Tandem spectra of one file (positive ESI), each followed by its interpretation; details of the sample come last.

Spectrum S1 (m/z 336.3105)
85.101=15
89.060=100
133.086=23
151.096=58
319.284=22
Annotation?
[M+NH4]+ of C18H38O4; probably Triethylene Glycol Monododecyl Ether, CCCCCCCCCCCCOCCOCCOCCO or a near isomer. Retention time: 345 s.
Candidates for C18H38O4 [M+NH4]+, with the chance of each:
  Triethylene Glycol Monododecyl Ether, CCCCCCCCCCCCOCCOCCOCCO 72%
  2-[2-[2-(10-methylundecoxy)ethoxy]ethoxy]ethanol, CC(C)CCCCCCCCCOCCOCCOCCO 6%
  2-[2-[2-(3-methylundecoxy)ethoxy]ethoxy]ethanol, CCCCCCCCC(C)CCOCCOCCOCCO 5%
  2-[2-[2-(9-methylundecoxy)ethoxy]ethoxy]ethanol, CCC(C)CCCCCCCCOCCOCCOCCO 4%
  2-[2-[2-(5-methylundecoxy)ethoxy]ethoxy]ethanol, CCCCCCC(C)CCCCOCCOCCOCCO 3%
  none of these 10%
Assigned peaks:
  85.101 C6H13+
  151.096 C6H15O4+
  319.284 C18H39O4+ (NH3 lost)

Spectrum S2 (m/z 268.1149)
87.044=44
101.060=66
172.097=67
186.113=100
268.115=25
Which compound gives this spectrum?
Likely formula C11H19NO5 ([M+Na]+, ion C11H19NNaO5+). Another ion of the same compound would help confirm this. Retention time: 346 s.
Assigned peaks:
  87.044 C4H7O2+
  101.060 C5H9O2+
  172.097 C8H14NO3+ (C3H5NaO2 lost)
  186.113 C9H16NO3+ (C2H3NaO2 lost)
  268.115 C11H19NNaO5+ (precursor)

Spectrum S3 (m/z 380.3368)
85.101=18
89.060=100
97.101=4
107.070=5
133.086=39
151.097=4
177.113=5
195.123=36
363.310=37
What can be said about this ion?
[M+NH4]+ of C20H42O5; probably 3,6,9,12-Tetraoxatetracosan-1-ol, CCCCCCCCCCCCOCCOCCOCCOCCO or a near isomer. Likely class: Organooxygen compounds. Retention time: 342 s.
Candidates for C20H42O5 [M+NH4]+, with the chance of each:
  3,6,9,12-Tetraoxatetracosan-1-ol, CCCCCCCCCCCCOCCOCCOCCOCCO 83%
  2-[2-[2-[2-(3-methylundecoxy)ethoxy]ethoxy]ethoxy]ethanol, CCCCCCCCC(C)CCOCCOCCOCCOCCO 6%
  none of these 11%
Assigned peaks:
  85.101 C6H13+
  97.101 C7H13+
  107.070 C4H11O3+
  151.097 C6H15O4+
  195.123 C8H19O5+
  363.310 C20H43O5+ (NH3 lost)

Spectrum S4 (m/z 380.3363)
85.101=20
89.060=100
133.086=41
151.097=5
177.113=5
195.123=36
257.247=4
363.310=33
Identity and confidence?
[M+NH4]+ of C20H42O5; probably 3,6,9,12-Tetraoxatetracosan-1-ol, CCCCCCCCCCCCOCCOCCOCCOCCO or a near isomer. Retention time: 336 s.
Candidates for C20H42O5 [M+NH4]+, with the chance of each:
  3,6,9,12-Tetraoxatetracosan-1-ol, CCCCCCCCCCCCOCCOCCOCCOCCO 82%
  2-[2-[2-[2-(3-methylundecoxy)ethoxy]ethoxy]ethoxy]ethanol, CCCCCCCCC(C)CCOCCOCCOCCOCCO 6%
  none of these 12%
Assigned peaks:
  85.101 C6H13+
  151.097 C6H15O4+
  195.123 C8H19O5+
  363.310 C20H43O5+ (NH3 lost)

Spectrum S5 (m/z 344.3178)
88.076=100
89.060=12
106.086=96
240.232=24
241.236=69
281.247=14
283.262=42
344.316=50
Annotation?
[M+H]+ of C20H41NO3; probably N,N-bis(2-hydroxyethyl)hexadecanamide, CCCCCCCCCCCCCCCC(=O)N(CCO)CCO or a near isomer. Likely class: Fatty Acyls. Retention time: 343 s.
Candidates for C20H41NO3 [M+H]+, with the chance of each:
  N,N-bis(2-hydroxyethyl)hexadecanamide, CCCCCCCCCCCCCCCC(=O)N(CCO)CCO 71%
  none of these 29%
Assigned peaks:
  88.076 C4H10NO+
  106.086 C4H12NO2+
  240.232 C15H30NO+
  281.247 C18H33O2+ (C2H9NO lost)
  283.262 C18H35O2+ (C2H7NO lost)
  344.316 C20H42NO3+ (precursor)

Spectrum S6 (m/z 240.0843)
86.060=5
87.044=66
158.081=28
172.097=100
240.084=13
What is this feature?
Likely formula C9H15NO5 ([M+Na]+, ion C9H15NNaO5+). Likely class: Carboxylic acids and derivatives. Another ion of the same compound would help confirm this. Retention time: 338 s.
Assigned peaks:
  86.060 C4H8NO+
  87.044 C4H7O2+
  158.081 C7H12NO3+ (C2H3NaO2 lost)
  172.097 C8H14NO3+ (CHNaO2 lost)
  240.084 C9H15NNaO5+ (precursor)

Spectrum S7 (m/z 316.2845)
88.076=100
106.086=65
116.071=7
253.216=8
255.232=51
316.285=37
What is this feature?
[M+H]+ of C18H37NO3; probably N,N-bis(2-hydroxyethyl)tetradecanamide, CCCCCCCCCCCCCC(=O)N(CCO)CCO or a near isomer. Retention time: 334 s.
Candidates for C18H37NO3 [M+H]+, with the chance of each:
  N,N-bis(2-hydroxyethyl)tetradecanamide, CCCCCCCCCCCCCC(=O)N(CCO)CCO 72%
  none of these 28%
Assigned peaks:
  88.076 C4H10NO+
  106.086 C4H12NO2+
  116.071 C5H10NO2+
  253.216 C16H29O2+ (C2H9NO lost)
  255.232 C16H31O2+ (C2H7NO lost)
  316.285 C18H38NO3+ (precursor)

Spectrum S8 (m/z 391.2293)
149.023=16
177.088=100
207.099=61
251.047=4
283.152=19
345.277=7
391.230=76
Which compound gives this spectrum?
Likely Hexa(methoxymethyl)melamine, COCN(COC)c1nc(N(COC)COC)nc(N(COC)COC)n1 (C15H30N6O6, [M+H]+). Retention time: 340 s.
Candidates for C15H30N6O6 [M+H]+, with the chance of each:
  Hexa(methoxymethyl)melamine, COCN(COC)c1nc(N(COC)COC)nc(N(COC)COC)n1 78%
  none of these 22%
Assigned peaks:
  149.023 C8H5O3+
  283.152 C13H21N3O4+•
  391.230 C15H31N6O6+ (precursor)

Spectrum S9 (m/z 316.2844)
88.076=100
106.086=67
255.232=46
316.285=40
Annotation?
[M+H]+ of C18H37NO3; probably N,N-bis(2-hydroxyethyl)tetradecanamide, CCCCCCCCCCCCCC(=O)N(CCO)CCO or a near isomer. Retention time: 346 s.
Candidates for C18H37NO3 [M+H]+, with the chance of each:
  N,N-bis(2-hydroxyethyl)tetradecanamide, CCCCCCCCCCCCCC(=O)N(CCO)CCO 73%
  none of these 27%
Assigned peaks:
  88.076 C4H10NO+
  106.086 C4H12NO2+
  255.232 C16H31O2+ (C2H7NO lost)
  316.285 C18H38NO3+ (precursor)

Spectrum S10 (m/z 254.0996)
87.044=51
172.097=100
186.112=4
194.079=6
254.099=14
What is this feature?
Tentatively 2-[acetyl(2-acetyloxyethyl)amino]ethyl acetate, CC(=O)OCCN(CCOC(C)=O)C(C)=O (C10H17NO5, [M+Na]+). Likely class: Carboxylic acids and derivatives. Retention time: 344 s.
Candidates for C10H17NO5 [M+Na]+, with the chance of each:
  2-[acetyl(2-acetyloxyethyl)amino]ethyl acetate, CC(=O)OCCN(CCOC(C)=O)C(C)=O 65%
  none of these 35%
Assigned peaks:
  87.044 C4H7O2+
  172.097 C8H14NO3+ (C2H3NaO2 lost)
  186.112 C9H16NO3+ (CHNaO2 lost)
  194.079 C8H13NNaO3+ (C2H4O2 lost)
  254.099 C10H17NNaO5+ (precursor)

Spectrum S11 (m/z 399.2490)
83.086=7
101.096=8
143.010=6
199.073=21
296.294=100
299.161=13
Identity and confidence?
Composition C18H40O7P+; not identified further. A better scan would help confirm this. Retention time: 338 s.

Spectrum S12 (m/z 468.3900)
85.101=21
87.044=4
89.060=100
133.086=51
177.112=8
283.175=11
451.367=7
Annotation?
Likely formula C24H50O7 ([M+NH4]+, ion C24H54NO7+). Likely class: Organooxygen compounds. Retention time: 338 s.
Candidates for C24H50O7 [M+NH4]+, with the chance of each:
  Hexaethylene glycol monododecyl ether, CCCCCCCCCCCCOCCOCCOCCOCCOCCOCCO 38%
  CCCCCCCCCCC(C)OCCOCCOCCOCCOCCOCCO (in silico) 5%
  none of these 57%
Assigned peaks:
  85.101 C6H13+
  87.044 C4H7O2+
  283.175 C12H27O7+

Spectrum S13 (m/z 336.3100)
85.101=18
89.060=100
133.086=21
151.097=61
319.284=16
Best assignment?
[M+NH4]+ of C18H38O4; probably Triethylene Glycol Monododecyl Ether, CCCCCCCCCCCCOCCOCCOCCO or a near isomer. Retention time: 340 s.
Candidates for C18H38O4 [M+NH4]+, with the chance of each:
  Triethylene Glycol Monododecyl Ether, CCCCCCCCCCCCOCCOCCOCCO 72%
  2-[2-[2-(10-methylundecoxy)ethoxy]ethoxy]ethanol, CC(C)CCCCCCCCCOCCOCCOCCO 6%
  2-[2-[2-(3-methylundecoxy)ethoxy]ethoxy]ethanol, CCCCCCCCC(C)CCOCCOCCOCCO 5%
  2-[2-[2-(9-methylundecoxy)ethoxy]ethoxy]ethanol, CCC(C)CCCCCCCCOCCOCCOCCO 4%
  2-[2-[2-(5-methylundecoxy)ethoxy]ethoxy]ethanol, CCCCCCC(C)CCCCOCCOCCOCCO 3%
  none of these 10%
Assigned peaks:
  85.101 C6H13+
  151.097 C6H15O4+
  319.284 C18H39O4+ (NH3 lost)

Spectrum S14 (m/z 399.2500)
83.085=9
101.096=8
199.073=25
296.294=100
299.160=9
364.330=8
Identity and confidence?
Likely Tri(butoxyethyl)phosphate, CCCCOCCOP(=O)(OCCOCCCC)OCCOCCCC (C18H39O7P, [M+H]+). Retention time: 345 s.

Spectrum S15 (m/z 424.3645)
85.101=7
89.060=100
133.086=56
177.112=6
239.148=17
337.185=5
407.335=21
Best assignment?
[M+NH4]+ of C22H46O6; probably Laureth-5, CCCCCCCCCCCCOCCOCCOCCOCCOCCO or a near isomer. Retention time: 337 s.
Candidates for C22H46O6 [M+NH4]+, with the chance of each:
  Laureth-5, CCCCCCCCCCCCOCCOCCOCCOCCOCCO 81%
  none of these 19%
Assigned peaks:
  85.101 C6H13+
  239.148 C10H23O6+
  407.335 C22H47O6+ (NH3 lost)

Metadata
MS platform: Q-Exactive
Study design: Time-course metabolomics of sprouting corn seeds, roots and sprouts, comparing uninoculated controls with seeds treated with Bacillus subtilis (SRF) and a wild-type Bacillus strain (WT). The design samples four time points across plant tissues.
This injection: run type: blank
Project: Corn Time Laps II
Keywords: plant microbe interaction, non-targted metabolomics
